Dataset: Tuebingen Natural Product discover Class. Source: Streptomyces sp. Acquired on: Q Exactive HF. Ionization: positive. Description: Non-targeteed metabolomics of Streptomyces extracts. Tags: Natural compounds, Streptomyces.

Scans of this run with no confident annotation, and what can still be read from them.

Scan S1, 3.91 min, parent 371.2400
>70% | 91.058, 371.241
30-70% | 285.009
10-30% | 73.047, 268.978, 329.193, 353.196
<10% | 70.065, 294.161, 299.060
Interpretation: Probably not a sample metabolite as such: calcium adduct ion, CaC18H39N2OS+.

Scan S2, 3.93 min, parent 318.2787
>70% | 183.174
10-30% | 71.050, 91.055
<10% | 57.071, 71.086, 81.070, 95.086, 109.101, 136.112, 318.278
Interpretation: Ion C21H36NO+, likely [M]+ of C21H36NO; structure open. Class: Benzene and substituted derivatives.
Fragment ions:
  57.071 C4H9+
  71.050 C4H7O+
  71.086 C5H11+
  81.070 C6H9+
  91.055 C7H7+
  95.086 C7H11+
  109.101 C8H13+
  136.112 C9H14N+
  183.174 C12H23O+
  318.278 precursor
Ranked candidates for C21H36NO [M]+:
  CCCCCCCCC(=O)CCC[N+](C)(C)Cc1ccccc1 (in silico) (22%)
  not listed (78%)

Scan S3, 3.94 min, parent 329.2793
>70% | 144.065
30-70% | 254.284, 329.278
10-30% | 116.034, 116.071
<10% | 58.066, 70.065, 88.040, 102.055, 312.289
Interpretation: [M+H]+ of C18H36N2O3; a weak lead is CCCCCCCCCCCCCNC(CCC(N)=O)C(=O)O or something close to it. Class: Carboxylic acids and derivatives.
Fragment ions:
  58.066 C3H8N+
  70.065 C4H8N+
  88.040 C3H6NO2+
  102.055 C4H8NO2+
  116.034 C4H6NO3+
  116.071 C5H10NO2+
  144.065 C6H10NO3+
  254.284 C17H36N+ (CHNO3 lost)
  329.278 precursor
Ranked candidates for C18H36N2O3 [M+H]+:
  CCCCCCCCCCCCCNC(CCC(N)=O)C(=O)O (29%)
  CCCCCCCCCCCCCCNC(CC(N)=O)C(=O)O (25%)
  not listed (46%)

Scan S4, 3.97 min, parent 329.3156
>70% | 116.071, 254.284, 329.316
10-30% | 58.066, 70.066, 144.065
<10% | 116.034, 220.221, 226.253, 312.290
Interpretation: [M+H]+ of C19H40N2O2; a weak lead is 2-[3-(tetradecylamino)propylamino]acetic acid, CCCCCCCCCCCCCCNCCCNCC(=O)O or something close to it. Class: Carboxylic acids and derivatives.
Fragment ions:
  58.066 C3H8N+
  70.066 C4H8N+
  116.071 C5H10NO2+
  226.253 C15H32N+
  254.284 C17H36N+ (C2H5NO2 lost)
  312.290 C19H38NO2+ (NH3 lost)
  329.316 precursor
Ranked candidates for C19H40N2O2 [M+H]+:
  2-[3-(tetradecylamino)propylamino]acetic acid, CCCCCCCCCCCCCCNCCCNCC(=O)O (60%)
  2-[1-(tetradecylamino)propylamino]acetic acid, CCCCCCCCCCCCCCNC(CC)NCC(=O)O (4%)
  not listed (36%)

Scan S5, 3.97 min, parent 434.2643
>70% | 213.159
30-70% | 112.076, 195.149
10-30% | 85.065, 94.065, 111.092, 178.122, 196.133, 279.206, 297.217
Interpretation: Ion C23H36N3O5+, likely [M+H]+ of C23H35N3O5; structure open.
Fragment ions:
  85.065 C5H9O+
  94.065 C6H8N+
  111.092 C6H11N2+
  112.076 C6H10NO+
  178.122 C11H16NO+
  195.149 C11H19N2O+
  196.133 C11H18NO2+
  213.159 C11H21N2O2+
  279.206 C16H27N2O2+
  297.217 C16H29N2O3+

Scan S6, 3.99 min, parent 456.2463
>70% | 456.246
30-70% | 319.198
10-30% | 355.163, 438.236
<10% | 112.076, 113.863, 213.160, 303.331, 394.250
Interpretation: Ion formula C23H35N3NaO5+; adduct and structure open. This ion alone may not settle the call.

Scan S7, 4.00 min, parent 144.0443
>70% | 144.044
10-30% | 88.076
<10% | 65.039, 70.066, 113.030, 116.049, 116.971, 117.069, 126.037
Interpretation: Ion formula C9H6NO+; adduct and structure open.

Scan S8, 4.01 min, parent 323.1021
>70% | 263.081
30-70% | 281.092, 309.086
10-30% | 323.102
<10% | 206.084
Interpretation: Tentatively COC(=O)c1cc2c([nH]c3ccccc32)c(-c2ccc(CO)o2)n1 (C18H14N2O4, [M+H]+).
Fragment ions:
  263.081 C16H11N2O2+ (C2H4O2 lost)
  281.092 C16H13N2O3+ (C2H2O lost)
  309.086 C17H13N2O4+ (CH2 lost)
  323.102 precursor
Ranked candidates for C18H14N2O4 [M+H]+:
  COC(=O)c1cc2c([nH]c3ccccc32)c(-c2ccc(CO)o2)n1 (64%)
  not listed (36%)

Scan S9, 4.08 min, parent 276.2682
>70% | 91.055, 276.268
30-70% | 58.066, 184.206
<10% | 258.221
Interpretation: Likely Benzyl-dimethyl-decylammonium, CCCCCCCCCC[N+](C)(C)Cc1ccccc1 or a close isomer (C19H34N, [M]+). Class: Benzene and substituted derivatives.
Fragment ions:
  58.066 C3H8N+
  91.055 C7H7+
  184.206 C12H26N+ (C7H8 lost)
  276.268 precursor
Ranked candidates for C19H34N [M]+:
  Benzyl-dimethyl-decylammonium, CCCCCCCCCC[N+](C)(C)Cc1ccccc1 (76%)
  not listed (24%)

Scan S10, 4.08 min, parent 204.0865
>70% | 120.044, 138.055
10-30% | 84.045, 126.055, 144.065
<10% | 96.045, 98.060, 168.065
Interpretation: Likely N-acetylglucosamine, CC(=O)NC1C(O)OC(CO)C(O)C1O or a close isomer (C8H15NO6, [M+H-H2O]+). Class: Organooxygen compounds.
Fragment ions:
  84.045 C4H6NO+
  96.045 C5H6NO+
  98.060 C5H8NO+
  120.044 C7H6NO+ (CH8O4 lost)
  126.055 C6H8NO2+ (C2H6O3 lost)
  138.055 C7H8NO2+ (CH6O3 lost)
  144.065 C6H10NO3+ (C2H4O2 lost)
  168.065 C8H10NO3+ (2 H2O lost)
Ranked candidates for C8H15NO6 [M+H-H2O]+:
  N-acetylglucosamine, CC(=O)NC1C(O)OC(CO)C(O)C1O (44%)
  N-Acetyl-D-Mannosamine, CC(=O)NC(C=O)C(O)C(O)C(O)CO (5%)
  not listed (51%)

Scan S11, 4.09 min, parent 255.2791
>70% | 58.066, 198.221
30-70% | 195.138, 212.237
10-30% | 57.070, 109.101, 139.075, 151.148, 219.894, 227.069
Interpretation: Ion formula probably C16H35N2+.
Fragment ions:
  57.070 C4H9+
  58.066 C3H8N+
  109.101 C8H13+
  198.221 C13H28N+ (C3H7N lost)
  212.237 C14H30N+ (C2H5N lost)
Ranked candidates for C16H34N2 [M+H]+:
  1,3-dimethyl-2-undecylimidazolidine, CCCCCCCCCCCC1N(C)CCN1C (18%)
  not listed (82%)

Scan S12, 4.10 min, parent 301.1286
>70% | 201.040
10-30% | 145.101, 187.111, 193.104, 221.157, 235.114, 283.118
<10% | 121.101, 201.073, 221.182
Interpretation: Losses from the precursor: H2O to 283.118. Candidate ion formulas, none certain: C14H21O7+ (score 0.61, explains 46%). If right, neutral C14H20O7, [M+H]+. Assuming C14H21O7+: peaks explained: 283.118 C14H19O6+, 201.040 C8H9O6+, 187.111 C13H15O+, 145.101 C11H13+, 121.101 C9H13+. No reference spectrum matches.

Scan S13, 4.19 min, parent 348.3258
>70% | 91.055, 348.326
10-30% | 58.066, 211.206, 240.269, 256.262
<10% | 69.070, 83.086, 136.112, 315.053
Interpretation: Ion C23H42NO+, likely [M]+ of C23H42NO; structure open. Class: Benzene and substituted derivatives.
Fragment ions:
  58.066 C3H8N+
  69.070 C5H9+
  83.086 C6H11+
  91.055 C7H7+
  136.112 C9H14N+
  211.206 C14H27O+
  240.269 C16H34N+
  348.326 precursor
Ranked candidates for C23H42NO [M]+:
  CCCCCCCCCCCCC(O)C[N+](C)(C)Cc1ccccc1 (in silico) (8%)
  CC(O)CCCCCCCCCCCC[N+](C)(C)Cc1ccccc1 (in silico) (3%)
  not listed (89%)

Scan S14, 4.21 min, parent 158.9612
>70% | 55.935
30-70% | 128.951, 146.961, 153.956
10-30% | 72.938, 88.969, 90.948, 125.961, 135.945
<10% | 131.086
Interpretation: Likely inorganic or metal-containing ion.

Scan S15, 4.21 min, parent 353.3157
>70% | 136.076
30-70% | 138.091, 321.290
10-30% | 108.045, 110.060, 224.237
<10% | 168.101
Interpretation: Ion formula probably C21H41N2O2+.
Fragment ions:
  108.045 C6H6NO+
  110.060 C6H8NO+
  136.076 C8H10NO+
  138.091 C8H12NO+
  168.101 C9H14NO2+
  224.237 C15H30N+
  321.290 C20H37N2O+ (CH4O lost)

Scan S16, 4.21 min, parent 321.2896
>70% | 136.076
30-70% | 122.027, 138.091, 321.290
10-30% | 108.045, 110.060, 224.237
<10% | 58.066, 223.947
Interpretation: Ion formula probably C20H37N2O+.
Fragment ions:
  58.066 C3H8N+
  108.045 C6H6NO+
  110.060 C6H8NO+
  136.076 C8H10NO+
  138.091 C8H12NO+
  224.237 C15H30N+ (C5H7NO lost)
  321.290 precursor

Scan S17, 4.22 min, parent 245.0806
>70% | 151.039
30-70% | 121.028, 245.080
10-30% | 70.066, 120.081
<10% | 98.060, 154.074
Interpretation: Small ions: 151.039 C8H7O3+, 98.060 C5H8NO+. Formula: undetermined. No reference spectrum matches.

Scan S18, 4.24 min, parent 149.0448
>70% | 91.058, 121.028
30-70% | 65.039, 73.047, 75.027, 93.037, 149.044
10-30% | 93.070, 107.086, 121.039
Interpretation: Formula: undetermined. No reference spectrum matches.

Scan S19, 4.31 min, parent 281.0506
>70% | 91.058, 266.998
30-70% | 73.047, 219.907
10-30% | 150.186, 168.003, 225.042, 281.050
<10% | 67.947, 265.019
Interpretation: Likely siloxane background ion.

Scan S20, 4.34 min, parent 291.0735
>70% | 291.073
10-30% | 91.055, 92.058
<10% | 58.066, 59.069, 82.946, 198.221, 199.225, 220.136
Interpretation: Ion formula C15H12N2NaO3+; adduct and structure open. This ion alone may not settle the call.

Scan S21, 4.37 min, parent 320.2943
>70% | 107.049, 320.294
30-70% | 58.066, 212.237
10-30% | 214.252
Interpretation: Ion C21H38NO+, likely [M]+ of C21H38NO; structure open. Class: Benzene and substituted derivatives.
Fragment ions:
  58.066 C3H8N+
  107.049 C7H7O+
  212.237 C14H30N+
  214.252 C14H32N+
  320.294 precursor
Ranked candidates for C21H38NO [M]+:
  dodecyl-[(3-hydroxyphenyl)methyl]-dimethylazanium, CCCCCCCCCCCC[N+](C)(C)Cc1cccc(O)c1 (28%)
  CCCCCCCCCCCC[N+](C)(C)C(O)c1ccccc1 (in silico) (12%)
  not listed (60%)

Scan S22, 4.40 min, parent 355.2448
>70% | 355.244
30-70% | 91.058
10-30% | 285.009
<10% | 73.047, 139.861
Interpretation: Likely siloxane background ion.

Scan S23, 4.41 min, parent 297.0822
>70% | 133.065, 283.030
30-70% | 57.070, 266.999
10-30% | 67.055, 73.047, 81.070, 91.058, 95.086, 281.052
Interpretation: Small ions: 95.086 C7H11+, 81.070 C6H9+, 67.055 C5H7+. Formula: undetermined. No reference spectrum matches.

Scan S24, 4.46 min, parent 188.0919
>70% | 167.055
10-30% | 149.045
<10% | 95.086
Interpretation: Likely siloxane background ion.

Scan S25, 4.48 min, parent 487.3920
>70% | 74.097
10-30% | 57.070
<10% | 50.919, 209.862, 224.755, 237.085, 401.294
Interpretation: Small ions: 74.097 C4H12N+. Candidate ion formulas, none certain: C27H55N2O3S+ (score 0.11, explains 40%). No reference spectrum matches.

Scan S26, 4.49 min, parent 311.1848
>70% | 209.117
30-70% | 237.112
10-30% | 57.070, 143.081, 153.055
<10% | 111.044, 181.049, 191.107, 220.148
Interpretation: Ion C17H27O5+, likely [M+H]+ of C17H26O5; structure open.
Fragment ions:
  57.070 C4H9+
  111.044 C6H7O2+
  153.055 C8H9O3+
  181.049 C9H9O4+
  191.107 C12H15O2+
  209.117 C12H17O3+
  237.112 C13H17O4+ (C4H10O lost)

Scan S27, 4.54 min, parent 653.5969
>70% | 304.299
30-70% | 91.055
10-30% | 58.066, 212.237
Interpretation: Candidate ion formulas, none certain: C43H77N2O2+ (score 0.72, explains 81%). If right, neutral C43H76N2O2, [M+H]+. Assuming C43H77N2O2+: assigned ions: 304.299 C21H38N+, 212.237 C14H30N+, 91.055 C7H7+, 58.066 C3H8N+. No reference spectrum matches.

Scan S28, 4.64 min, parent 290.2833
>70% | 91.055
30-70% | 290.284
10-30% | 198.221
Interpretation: Likely benzyl-dimethyl-undecylazanium, CCCCCCCCCCC[N+](C)(C)Cc1ccccc1 or a close isomer (C20H36N, [M]+). Class: Benzene and substituted derivatives.
Fragment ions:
  91.055 C7H7+
  198.221 C13H28N+ (C7H8 lost)
  290.284 precursor
Ranked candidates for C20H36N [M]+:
  benzyl-dimethyl-undecylazanium, CCCCCCCCCCC[N+](C)(C)Cc1ccccc1 (75%)
  not listed (25%)

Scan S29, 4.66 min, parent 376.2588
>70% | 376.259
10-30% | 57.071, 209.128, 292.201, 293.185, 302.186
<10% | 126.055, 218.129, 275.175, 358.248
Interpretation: [M+H]+ of C21H33N3O3, probably CC(C)(C)C(=O)Nc1cc(NC(=O)C(C)(C)C)cc(NC(=O)C(C)(C)C)c1. Class: Benzene and substituted derivatives.
Fragment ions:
  57.071 C4H9+ (piece *C(C)(C)C)
  126.055 C6H8NO2+
  209.128 C11H17N2O2+
  218.129 C12H16N3O+
  275.175 C16H23N2O2+ (piece *c1cc(NC(=O)C(C)(C)C)cc(NC(=O)C(C)(C)C)c1)
  292.201 C16H26N3O2+ (piece *Nc1cc(NC(=O)C(C)(C)C)cc(NC(=O)C(C)(C)C)c1)
  293.185 C16H25N2O3+ (C5H9N lost)
  302.186 C17H24N3O2+ (C4H10O lost)
  358.248 C21H32N3O2+ (H2O lost)
  376.259 precursor
Ranked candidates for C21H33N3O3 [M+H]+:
  CC(C)(C)C(=O)Nc1cc(NC(=O)C(C)(C)C)cc(NC(=O)C(C)(C)C)c1 (75%)
  not listed (25%)

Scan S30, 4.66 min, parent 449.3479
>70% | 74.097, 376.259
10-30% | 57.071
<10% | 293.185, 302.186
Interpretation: Candidate ion formulas, none certain: C25H45N4O3+ (score 0.76, explains 77%). If right, neutral C25H44N4O3, [M+H]+. Assuming C25H45N4O3+: main product ions: 376.259 C21H34N3O3+, 293.185 C16H25N2O3+, 74.097 C4H12N+, 57.071 C4H9+. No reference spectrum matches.
